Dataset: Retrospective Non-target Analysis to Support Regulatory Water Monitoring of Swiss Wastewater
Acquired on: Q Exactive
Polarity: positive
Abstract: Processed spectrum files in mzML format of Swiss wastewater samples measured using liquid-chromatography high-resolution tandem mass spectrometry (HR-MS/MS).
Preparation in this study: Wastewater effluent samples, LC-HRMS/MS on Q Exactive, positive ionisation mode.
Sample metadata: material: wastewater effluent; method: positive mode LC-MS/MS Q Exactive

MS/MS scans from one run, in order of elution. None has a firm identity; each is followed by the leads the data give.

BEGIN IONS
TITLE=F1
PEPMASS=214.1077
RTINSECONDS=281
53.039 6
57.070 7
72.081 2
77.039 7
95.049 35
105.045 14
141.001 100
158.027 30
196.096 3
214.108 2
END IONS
Best ion formula, uncertain: C10H16NO4+. This spectrum alone may not be enough to confirm it. Some main peaks are unassigned, so the spectrum may be mixed.

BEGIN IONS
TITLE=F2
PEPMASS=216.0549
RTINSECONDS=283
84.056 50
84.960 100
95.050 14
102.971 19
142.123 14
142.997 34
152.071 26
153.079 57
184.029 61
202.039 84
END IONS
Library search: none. No confident formula. Neutral losses: CH4O to 184.029. Low-mass fragments fit 152.071 C8H10NO2+, 95.050 C6H7O+, 84.056 C3H6N3+.

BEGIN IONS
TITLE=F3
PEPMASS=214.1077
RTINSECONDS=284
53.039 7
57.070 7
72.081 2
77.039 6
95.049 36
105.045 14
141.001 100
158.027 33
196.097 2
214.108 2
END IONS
Best ion formula, uncertain: C10H16NO4+. This spectrum alone may not be enough to confirm it. Some main peaks are unassigned, so the spectrum may be mixed.

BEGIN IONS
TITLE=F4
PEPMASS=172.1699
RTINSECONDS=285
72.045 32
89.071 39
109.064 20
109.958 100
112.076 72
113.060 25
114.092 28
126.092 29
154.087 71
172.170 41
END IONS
Best ion formula, uncertain: C10H22NO+.

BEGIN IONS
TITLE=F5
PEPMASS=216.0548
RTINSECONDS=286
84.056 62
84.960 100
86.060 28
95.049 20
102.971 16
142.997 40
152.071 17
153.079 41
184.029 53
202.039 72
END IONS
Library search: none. No confident formula. Neutral losses: CH4O to 184.029. Low-mass fragments fit 152.071 C8H10NO2+, 95.049 C6H7O+, 86.060 C4H8NO+, 84.056 C3H6N3+.

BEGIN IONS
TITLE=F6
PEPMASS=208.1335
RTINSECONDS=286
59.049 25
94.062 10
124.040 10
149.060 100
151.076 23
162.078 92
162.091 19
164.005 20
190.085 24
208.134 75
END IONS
Best ion formula, uncertain: C12H18NO2+. Confidence 0.85.
Fragment ions: 59.049 = C3H7O+ | 124.040 = C6H6NO2+ | 149.060 = C9H9O2+ | 151.076 = C9H11O2+ | 162.091 = C10H12NO+ | 208.134 = C12H18NO2+ (precursor)

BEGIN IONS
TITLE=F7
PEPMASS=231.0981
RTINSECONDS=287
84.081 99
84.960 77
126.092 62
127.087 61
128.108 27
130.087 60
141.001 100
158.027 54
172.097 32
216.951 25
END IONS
Composition C9H15N2O5+; not identified further. A better scan would help confirm this. Confidence 0.95.
Fragment ions: 84.081 = C5H10N+ | 126.092 = C7H12NO+ | 127.087 = C6H11N2O+ | 128.108 = C7H14NO+ | 130.087 = C6H12NO2+ | 172.097 = C8H14NO3+

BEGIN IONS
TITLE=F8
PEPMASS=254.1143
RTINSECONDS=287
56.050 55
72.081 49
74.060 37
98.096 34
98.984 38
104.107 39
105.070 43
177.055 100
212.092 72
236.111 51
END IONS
C11H16N3O4+; most likely C11H15N3O4 as [M+H]+. No structure assigned. A better scan would help confirm this. Confidence 0.87.
Fragment ions: 56.050 = C3H6N+ | 72.081 = C4H10N+ | 74.060 = C3H8NO+ | 98.096 = C6H12N+ | 105.070 = C8H9+ | 177.055 = C10H9O3+ | 212.092 = C10H14NO4+

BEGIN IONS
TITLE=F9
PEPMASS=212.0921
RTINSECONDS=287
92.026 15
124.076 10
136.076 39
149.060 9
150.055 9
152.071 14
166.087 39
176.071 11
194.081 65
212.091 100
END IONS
Likely 3-hydroxy-2-(4-hydroxyanilino)butanoic acid, CC(O)C(Nc1ccc(O)cc1)C(=O)O (C10H13NO4, [M+H]+). Confidence 0.74.
Fragment ions: 92.026 = C6H4O+• | 124.076 = C7H10NO+ | 136.076 = C8H10NO+ | 149.060 = C9H9O2+ | 150.055 = C8H8NO2+ | 152.071 = C8H10NO2+ | 166.087 = C9H12NO2+ | 176.071 = C10H10NO2+ | 194.081 = C10H12NO3+ | 212.091 = C10H14NO4+ (precursor)
Ranked candidates for C10H13NO4 [M+H]+: 3-hydroxy-2-(4-hydroxyanilino)butanoic acid, CC(O)C(Nc1ccc(O)cc1)C(=O)O (74%) | 3-hydroxy-2-(4-methoxyanilino)propanoic acid, COc1ccc(NC(CO)C(=O)O)cc1 (9%) | none of these (17%)

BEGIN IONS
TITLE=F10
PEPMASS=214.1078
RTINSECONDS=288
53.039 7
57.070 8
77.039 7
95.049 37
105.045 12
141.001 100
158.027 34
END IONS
Best ion formula, uncertain: C10H16NO4+. This spectrum alone may not be enough to confirm it. Some main peaks are unassigned, so the spectrum may be mixed.

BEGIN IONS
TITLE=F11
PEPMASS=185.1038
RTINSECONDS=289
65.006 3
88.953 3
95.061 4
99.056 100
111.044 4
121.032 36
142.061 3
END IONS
Best ion formula, uncertain: C7H13N4O2+. Confidence 0.75.
Fragment ions: 95.061 = C5H7N2+ | 99.056 = C4H7N2O+

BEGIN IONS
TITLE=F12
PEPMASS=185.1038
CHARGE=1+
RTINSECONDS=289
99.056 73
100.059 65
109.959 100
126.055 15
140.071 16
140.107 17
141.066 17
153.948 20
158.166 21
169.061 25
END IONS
Best ion formula, uncertain: C7H13N4O2+. A better scan would help confirm this. Some main peaks are unassigned, so the spectrum may be mixed.

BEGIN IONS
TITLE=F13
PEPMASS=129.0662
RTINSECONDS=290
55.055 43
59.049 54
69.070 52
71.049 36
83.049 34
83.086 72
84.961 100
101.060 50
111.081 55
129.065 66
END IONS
Composition C5H9N2O2+; not identified further.

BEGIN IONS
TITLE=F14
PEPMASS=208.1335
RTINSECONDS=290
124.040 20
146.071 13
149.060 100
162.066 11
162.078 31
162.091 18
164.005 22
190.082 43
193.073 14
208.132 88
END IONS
Composition C12H18NO2+; not identified further. A better scan would help confirm this.

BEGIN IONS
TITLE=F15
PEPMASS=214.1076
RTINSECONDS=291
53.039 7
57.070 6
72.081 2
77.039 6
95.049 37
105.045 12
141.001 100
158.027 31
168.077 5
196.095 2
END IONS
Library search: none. No confident formula. Low-mass fragments fit 168.077 C7H10N3O2+, 105.045 C6H5N2+, 95.049 C6H7O+, 77.039 C6H5+, 57.070 C4H9+, 53.039 C4H5+.
